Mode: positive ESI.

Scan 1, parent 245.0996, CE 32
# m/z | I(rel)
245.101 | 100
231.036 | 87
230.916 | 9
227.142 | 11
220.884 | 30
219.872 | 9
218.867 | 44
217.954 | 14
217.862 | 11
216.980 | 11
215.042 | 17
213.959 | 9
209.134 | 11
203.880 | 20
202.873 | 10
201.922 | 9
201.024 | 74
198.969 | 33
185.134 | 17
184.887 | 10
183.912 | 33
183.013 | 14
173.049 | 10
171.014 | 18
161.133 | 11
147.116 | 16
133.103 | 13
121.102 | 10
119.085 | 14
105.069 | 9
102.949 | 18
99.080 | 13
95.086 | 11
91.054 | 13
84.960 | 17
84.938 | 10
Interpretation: Fragments with one fitting formula: 119.085 C9H11+, 95.086 C7H11+, 91.054 C7H7+. No formula scored well. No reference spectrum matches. The spectrum may be mixed. Retention 899 s.

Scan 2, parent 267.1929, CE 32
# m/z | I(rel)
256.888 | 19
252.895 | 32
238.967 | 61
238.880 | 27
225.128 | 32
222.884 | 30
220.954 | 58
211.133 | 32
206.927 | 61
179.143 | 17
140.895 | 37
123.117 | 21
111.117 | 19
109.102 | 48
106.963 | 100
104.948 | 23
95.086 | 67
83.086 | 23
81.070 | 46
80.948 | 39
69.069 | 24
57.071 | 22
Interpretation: Fragments with one fitting formula: 111.117 C8H15+, 83.086 C6H11+. No formula scored well. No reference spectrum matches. The spectrum may be mixed. Retention 901 s.

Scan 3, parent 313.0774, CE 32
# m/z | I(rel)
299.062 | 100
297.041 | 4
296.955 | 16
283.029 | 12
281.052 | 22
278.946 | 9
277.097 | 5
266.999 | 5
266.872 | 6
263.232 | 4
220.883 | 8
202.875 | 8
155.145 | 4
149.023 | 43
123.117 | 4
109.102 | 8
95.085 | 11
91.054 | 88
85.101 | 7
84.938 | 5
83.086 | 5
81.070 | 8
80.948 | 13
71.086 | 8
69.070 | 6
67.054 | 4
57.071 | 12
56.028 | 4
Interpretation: Fragments with one fitting formula: 109.102 C8H13+, 95.085 C7H11+, 91.054 C7H7+, 85.101 C6H13+, 83.086 C6H11+, 81.070 C6H9+, 71.086 C5H11+, 69.070 C5H9+, 57.071 C4H9+. No formula scored well. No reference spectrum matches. The spectrum may be mixed. Retention 907 s.

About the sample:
Mass spectrometer: Thermo Q Exactive HF-X Orbitrap
Preparation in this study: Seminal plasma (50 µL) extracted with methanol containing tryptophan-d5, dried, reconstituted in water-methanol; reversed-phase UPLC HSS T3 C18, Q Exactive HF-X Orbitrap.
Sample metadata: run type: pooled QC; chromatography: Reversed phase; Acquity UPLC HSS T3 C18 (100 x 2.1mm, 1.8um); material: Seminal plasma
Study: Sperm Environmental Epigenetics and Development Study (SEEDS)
